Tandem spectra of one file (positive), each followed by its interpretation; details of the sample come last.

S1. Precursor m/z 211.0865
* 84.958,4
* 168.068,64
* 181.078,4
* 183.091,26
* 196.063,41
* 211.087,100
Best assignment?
Neutral losses: CO to 183.091. [M+H]+ of C13H10N2O; best candidate, uncertain: Pyocyanin, C[n+]1c2ccccc2nc2c([O-])cccc21. tR 2.4 min.
Candidates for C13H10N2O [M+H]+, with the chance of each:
Pyocyanin, C[n+]1c2ccccc2nc2c([O-])cccc21 (61%)
not listed (39%)

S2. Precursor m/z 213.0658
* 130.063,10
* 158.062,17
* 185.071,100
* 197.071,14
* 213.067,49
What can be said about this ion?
Neutral losses: CO to 185.071. Composition C12H9N2O2+; not identified further. This scan alone may not settle the call. tR 4.1 min.

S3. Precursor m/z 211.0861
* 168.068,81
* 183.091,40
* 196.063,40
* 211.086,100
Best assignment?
Neutral losses: CO to 183.091. [M+H]+ of C13H10N2O; best candidate, uncertain: Pyocyanin, C[n+]1c2ccccc2nc2c([O-])cccc21. tR 2.1 min.
Candidates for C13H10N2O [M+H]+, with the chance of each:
Pyocyanin, C[n+]1c2ccccc2nc2c([O-])cccc21 (62%)
not listed (38%)

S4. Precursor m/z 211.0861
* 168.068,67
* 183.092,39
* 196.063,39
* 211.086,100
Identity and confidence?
[M+H]+ of C13H10N2O; best candidate, uncertain: Pyocyanin, C[n+]1c2ccccc2nc2c([O-])cccc21. tR 2.1 min.
Candidates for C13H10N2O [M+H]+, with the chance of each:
Pyocyanin, C[n+]1c2ccccc2nc2c([O-])cccc21 (61%)
not listed (39%)

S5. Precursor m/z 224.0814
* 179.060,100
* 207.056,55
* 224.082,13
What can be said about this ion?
Neutral losses: CH3NO to 179.060. C13H10N3O+; most likely C13H9N3O as [M+H]+. No structure assigned. tR 3.9 min.
Candidates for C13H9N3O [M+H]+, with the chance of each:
phenazine-1-carboxamide, NC(=O)c1cccc2nc3ccccc3nc12 (19%)
not listed (81%)

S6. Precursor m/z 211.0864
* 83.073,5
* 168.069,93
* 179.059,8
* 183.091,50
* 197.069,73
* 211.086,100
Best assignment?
Neutral losses: CO to 183.091. Composition C13H11N2O+; not identified further. This scan alone may not settle the call. tR 2.6 min.

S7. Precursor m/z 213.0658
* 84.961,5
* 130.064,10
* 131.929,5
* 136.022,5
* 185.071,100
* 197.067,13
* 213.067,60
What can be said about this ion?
Neutral losses: CO to 185.071. Tentative formulas, best first: C12H9N2O2+ 0.75. The first would be C12H8N2O2 as [M+H]+. Assuming C12H9N2O2+: peaks explained: 185.071 C11H9N2O+, 130.064 C9H8N+. tR 4.1 min.

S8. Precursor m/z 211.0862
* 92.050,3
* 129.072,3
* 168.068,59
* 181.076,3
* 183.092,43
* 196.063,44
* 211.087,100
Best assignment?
Main product ions: 183.092 C12H11N2+, 92.050 C6H6N+. [M+H]+ of C13H10N2O; best candidate, uncertain: Pyocyanin, C[n+]1c2ccccc2nc2c([O-])cccc21. Likely class: Diazanaphthalenes. tR 2.3 min.
Candidates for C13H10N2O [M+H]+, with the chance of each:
Pyocyanin, C[n+]1c2ccccc2nc2c([O-])cccc21 (61%)
not listed (39%)

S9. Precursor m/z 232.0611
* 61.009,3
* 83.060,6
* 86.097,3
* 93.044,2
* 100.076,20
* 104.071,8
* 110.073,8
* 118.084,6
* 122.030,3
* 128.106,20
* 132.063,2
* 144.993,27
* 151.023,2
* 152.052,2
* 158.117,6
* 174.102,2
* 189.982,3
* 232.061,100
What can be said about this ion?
Likely 3[N-Morpholino]propane sulfonic acid, O=S(=O)(O)CCCN1CCOCC1 (C7H15NO4S, [M+Na]+). This scan alone may not settle the call. tR 0.3 min.
Candidates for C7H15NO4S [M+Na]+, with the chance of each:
3[N-Morpholino]propane sulfonic acid, O=S(=O)(O)CCCN1CCOCC1 (87%)
not listed (13%)

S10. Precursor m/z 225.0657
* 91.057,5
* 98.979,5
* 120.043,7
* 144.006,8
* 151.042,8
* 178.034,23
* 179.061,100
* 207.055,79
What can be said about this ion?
Neutral losses: H2O to 207.055, CH2O2 to 179.061. Tentative composition C13H9N2O2+. This scan alone may not settle the call. tR 4.1 min.

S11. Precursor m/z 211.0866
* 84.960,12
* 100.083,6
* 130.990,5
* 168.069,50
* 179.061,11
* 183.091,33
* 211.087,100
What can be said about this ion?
Neutral losses: CO to 183.091. Composition C13H11N2O+; not identified further. This scan alone may not settle the call. tR 2.7 min.

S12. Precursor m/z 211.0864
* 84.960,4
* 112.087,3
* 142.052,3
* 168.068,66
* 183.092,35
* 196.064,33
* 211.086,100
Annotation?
Composition C13H11N2O+; not identified further. This scan alone may not settle the call. tR 2.0 min.

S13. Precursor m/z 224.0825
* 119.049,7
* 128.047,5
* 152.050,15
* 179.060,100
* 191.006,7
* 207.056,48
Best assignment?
Neutral losses: NH3 to 207.056, CH3NO to 179.060. [M+H]+ of C13H9N3O; best candidate, uncertain: phenazine-1-carboxamide, NC(=O)c1cccc2nc3ccccc3nc12. This scan alone may not settle the call. tR 3.8 min.
Candidates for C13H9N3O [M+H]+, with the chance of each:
phenazine-1-carboxamide, NC(=O)c1cccc2nc3ccccc3nc12 (53%)
not listed (47%)

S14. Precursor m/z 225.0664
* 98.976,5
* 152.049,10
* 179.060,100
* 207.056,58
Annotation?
Neutral losses: H2O to 207.056, CH2O2 to 179.060. [M+H]+ of C13H8N2O2; a weak lead is phenazine-1-carboxylic acid, O=C(O)c1cccc2nc3ccccc3nc12 or something close to it. This scan alone may not settle the call. tR 4.2 min.
Candidates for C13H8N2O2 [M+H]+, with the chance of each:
phenazine-1-carboxylic acid, O=C(O)c1cccc2nc3ccccc3nc12 (27%)
not listed (73%)

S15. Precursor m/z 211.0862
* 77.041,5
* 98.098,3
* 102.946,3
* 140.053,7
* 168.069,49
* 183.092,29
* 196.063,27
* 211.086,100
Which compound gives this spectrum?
Neutral losses: CO to 183.092. Composition C13H11N2O+; not identified further. This scan alone may not settle the call. tR 2.0 min.

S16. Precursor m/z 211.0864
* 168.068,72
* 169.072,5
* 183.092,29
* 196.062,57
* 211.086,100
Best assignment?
Neutral losses: CO to 183.092. [M+H]+ of C13H10N2O; best candidate, uncertain: Pyocyanin, C[n+]1c2ccccc2nc2c([O-])cccc21. tR 2.3 min.
Candidates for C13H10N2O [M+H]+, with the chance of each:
Pyocyanin, C[n+]1c2ccccc2nc2c([O-])cccc21 (62%)
not listed (38%)

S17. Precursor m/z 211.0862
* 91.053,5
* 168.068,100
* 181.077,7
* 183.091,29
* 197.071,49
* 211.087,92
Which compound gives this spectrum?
Neutral losses: CO to 183.091. Fragments: 197.071 C12H9N2O+, 183.091 C12H11N2+. Likely Pyocyanin, C[n+]1c2ccccc2nc2c([O-])cccc21 or a close isomer (C13H10N2O, [M+H]+). tR 2.6 min.
Candidates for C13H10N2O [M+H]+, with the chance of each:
Pyocyanin, C[n+]1c2ccccc2nc2c([O-])cccc21 (41%)
not listed (59%)

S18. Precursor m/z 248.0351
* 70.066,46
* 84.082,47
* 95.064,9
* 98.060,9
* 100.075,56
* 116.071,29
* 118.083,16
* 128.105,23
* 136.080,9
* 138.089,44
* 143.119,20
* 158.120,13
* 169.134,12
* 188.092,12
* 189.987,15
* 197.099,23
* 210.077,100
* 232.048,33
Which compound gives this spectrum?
Fragments with one fitting formula: 116.071 C5H10NO2+, 100.075 C5H10NO+, 98.060 C5H8NO+. tR 0.3 min.

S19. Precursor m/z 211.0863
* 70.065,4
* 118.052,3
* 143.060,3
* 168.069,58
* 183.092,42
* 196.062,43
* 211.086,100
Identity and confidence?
Composition C13H11N2O+; not identified further. This scan alone may not settle the call. tR 2.5 min.

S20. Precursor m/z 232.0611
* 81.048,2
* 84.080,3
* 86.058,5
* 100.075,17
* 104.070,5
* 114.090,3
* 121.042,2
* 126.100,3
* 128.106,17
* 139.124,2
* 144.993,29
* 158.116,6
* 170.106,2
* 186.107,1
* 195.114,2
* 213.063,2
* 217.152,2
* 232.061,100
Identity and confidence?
Likely 3[N-Morpholino]propane sulfonic acid, O=S(=O)(O)CCCN1CCOCC1 (C7H15NO4S, [M+Na]+). This scan alone may not settle the call. tR 0.3 min.
Candidates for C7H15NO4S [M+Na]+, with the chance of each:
3[N-Morpholino]propane sulfonic acid, O=S(=O)(O)CCCN1CCOCC1 (87%)
not listed (13%)

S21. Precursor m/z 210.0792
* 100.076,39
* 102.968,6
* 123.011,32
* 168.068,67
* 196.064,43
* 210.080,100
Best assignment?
Neutral losses: C2H2O to 168.068. Tentative formulas, best first: C7H16NO4S+ 0.79. Assuming C7H16NO4S+: fragment formulas: 196.064 C6H14NO4S+, 168.068 C5H14NO3S+, 123.011 C3H7O3S+, 100.076 C5H10NO+. tR 1.2 min.

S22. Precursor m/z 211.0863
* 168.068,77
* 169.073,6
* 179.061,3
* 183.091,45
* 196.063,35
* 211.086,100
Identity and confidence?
Neutral losses: CO to 183.091. Assigned ions: 183.091 C12H11N2+, 179.061 C12H7N2+. [M+H]+ of C13H10N2O; best candidate, uncertain: Pyocyanin, C[n+]1c2ccccc2nc2c([O-])cccc21. tR 2.0 min.
Candidates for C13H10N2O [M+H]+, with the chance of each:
Pyocyanin, C[n+]1c2ccccc2nc2c([O-])cccc21 (61%)
not listed (39%)

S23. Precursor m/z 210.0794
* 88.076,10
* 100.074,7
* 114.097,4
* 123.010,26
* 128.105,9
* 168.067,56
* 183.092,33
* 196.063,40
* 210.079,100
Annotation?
Neutral losses: C2H2O to 168.067. Composition C7H16NO4S+; not identified further. This scan alone may not settle the call. tR 0.9 min.

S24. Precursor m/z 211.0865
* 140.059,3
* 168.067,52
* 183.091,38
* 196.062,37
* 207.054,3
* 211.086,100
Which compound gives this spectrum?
Neutral losses: CO to 183.091. [M+H]+ of C13H10N2O; best candidate, uncertain: Pyocyanin, C[n+]1c2ccccc2nc2c([O-])cccc21. tR 2.6 min.
Candidates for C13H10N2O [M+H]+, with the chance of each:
Pyocyanin, C[n+]1c2ccccc2nc2c([O-])cccc21 (61%)
not listed (39%)

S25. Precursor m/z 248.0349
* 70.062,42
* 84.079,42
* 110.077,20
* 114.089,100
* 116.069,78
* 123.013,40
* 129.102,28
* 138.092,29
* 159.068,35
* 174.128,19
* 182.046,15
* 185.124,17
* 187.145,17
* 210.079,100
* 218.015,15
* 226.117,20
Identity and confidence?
Tentative composition C7H15KNO4S+. This ion alone may not settle the call. tR 0.2 min.

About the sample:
Organism: Pseudomonas aeruginosa
MS platform: impact HD
Preparation in this study: Cultures in SCFM2 at 37 C for 48 h, extracted with ethyl acetate/methanol, dried, resuspended in methanol. Kinetex C18 UPLC, water-acetonitrile gradient with formic acid, Bruker Maxis II qTOF, positive ion data-dependent MS/MS.
Strain: nmFLRO1 (non-mucoid clinical isolate)
Material: culture in artificial sputum medium
Time: 48 h
Medium: dialyzed mucin SCFM2 artificial sputum medium
Data set: Pseudomonas aeruginosa Strains in dBSM SCFM2
MassIVE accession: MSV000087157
